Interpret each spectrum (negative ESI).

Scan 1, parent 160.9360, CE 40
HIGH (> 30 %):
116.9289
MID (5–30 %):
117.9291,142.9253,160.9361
Reads as inorganic or metal-containing ion. RT 15.0 min.

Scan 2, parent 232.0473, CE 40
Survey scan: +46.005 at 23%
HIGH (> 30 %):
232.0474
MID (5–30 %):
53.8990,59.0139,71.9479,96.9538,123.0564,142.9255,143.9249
Reads as inorganic or metal-containing ion. RT 15.0 min.

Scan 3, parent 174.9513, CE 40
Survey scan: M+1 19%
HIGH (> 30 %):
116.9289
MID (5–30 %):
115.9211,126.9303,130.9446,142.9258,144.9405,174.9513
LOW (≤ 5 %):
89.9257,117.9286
Reads as inorganic or metal-containing ion. RT 15.0 min.

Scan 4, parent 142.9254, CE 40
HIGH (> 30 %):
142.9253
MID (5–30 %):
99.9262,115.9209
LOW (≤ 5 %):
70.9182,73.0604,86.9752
Reads as inorganic or metal-containing ion. RT 15.0 min.

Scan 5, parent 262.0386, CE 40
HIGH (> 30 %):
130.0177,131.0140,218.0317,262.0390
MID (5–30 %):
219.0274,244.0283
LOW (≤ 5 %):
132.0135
Reads as metal adduct ion. RT 15.0 min.

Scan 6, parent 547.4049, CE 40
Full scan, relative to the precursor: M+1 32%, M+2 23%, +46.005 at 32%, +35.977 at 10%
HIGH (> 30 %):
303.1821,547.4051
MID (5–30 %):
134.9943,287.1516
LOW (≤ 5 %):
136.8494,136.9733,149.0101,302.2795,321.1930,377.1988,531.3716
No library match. Ranked ion formulas (unconfirmed): C30H59O6S-, score 0.19. RT 15.0 min.

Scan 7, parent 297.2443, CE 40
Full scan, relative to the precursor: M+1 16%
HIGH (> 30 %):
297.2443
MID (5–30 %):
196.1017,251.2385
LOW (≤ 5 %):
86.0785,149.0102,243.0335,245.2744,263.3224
Ion formula C18H33O3-; adduct and structure open. RT 15.0 min.

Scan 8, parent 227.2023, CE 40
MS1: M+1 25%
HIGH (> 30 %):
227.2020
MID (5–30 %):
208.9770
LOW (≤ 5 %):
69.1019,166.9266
Tentative composition C14H27O2-. RT 15.0 min.

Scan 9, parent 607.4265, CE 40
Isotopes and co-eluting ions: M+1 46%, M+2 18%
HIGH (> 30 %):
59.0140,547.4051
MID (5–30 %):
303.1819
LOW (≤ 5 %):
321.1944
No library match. Formula: undetermined. Mass differences fit C2H4O2 to 547.4051. RT 15.1 min.

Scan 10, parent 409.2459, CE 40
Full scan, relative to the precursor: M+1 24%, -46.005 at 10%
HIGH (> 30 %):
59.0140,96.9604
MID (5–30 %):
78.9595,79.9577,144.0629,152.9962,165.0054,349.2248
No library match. Formula: undetermined. Mass differences fit C2H4O2 to 349.2248. RT 15.1 min.

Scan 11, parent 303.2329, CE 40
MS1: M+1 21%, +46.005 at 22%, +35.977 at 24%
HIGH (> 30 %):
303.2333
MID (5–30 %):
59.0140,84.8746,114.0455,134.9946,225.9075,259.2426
Ion formula C20H31O2-; adduct and structure open. This scan alone may not settle the call. RT 15.1 min.

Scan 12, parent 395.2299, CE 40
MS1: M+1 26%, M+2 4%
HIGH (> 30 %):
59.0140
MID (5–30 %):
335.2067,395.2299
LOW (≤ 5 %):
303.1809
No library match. Ranked ion formulas (unconfirmed): C18H35O9-, score 0.88. RT 15.1 min.

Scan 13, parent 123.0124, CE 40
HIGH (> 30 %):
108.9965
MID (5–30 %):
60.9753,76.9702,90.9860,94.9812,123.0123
Tentative composition C3H7O3S-. RT 15.1 min.
Assigned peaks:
60.9753 CHOS- (loss of C2H6O2)
76.9702 CHO2S- (loss of C2H6O)
90.9860 C2H3O2S- (loss of CH4O)
94.9812 CH3O3S- (loss of C2H4)
108.9965 C2H5O3S- (loss of CH2)
123.0123 precursor

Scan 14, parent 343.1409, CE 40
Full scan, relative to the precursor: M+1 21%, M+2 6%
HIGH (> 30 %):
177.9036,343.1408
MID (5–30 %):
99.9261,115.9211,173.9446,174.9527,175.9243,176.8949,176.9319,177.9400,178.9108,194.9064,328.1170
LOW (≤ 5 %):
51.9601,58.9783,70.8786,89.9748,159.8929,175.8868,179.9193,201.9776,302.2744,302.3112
Reads as metal adduct ion. RT 15.1 min.

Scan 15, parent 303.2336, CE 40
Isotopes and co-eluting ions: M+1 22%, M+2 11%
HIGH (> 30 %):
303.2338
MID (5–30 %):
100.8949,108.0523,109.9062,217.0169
Tentative composition C20H31O2-. Possibly formed in the source. RT 15.1 min.

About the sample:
Source: Mus musculus
Acquired on: Thermo Q Exactive HF hybrid Orbitrap
Material: anterior cingulate cortex
Genotype: wild type
Strain: FVB129 (wild-type control for FMR1)
Sample metadata: treatment: WT; sample source: Anterior Cingulate Cortex; chromatography: Reversed phase; Thermo Hypersil GOLD aQ (100 x 2.1mm,1.9um)
Dataset: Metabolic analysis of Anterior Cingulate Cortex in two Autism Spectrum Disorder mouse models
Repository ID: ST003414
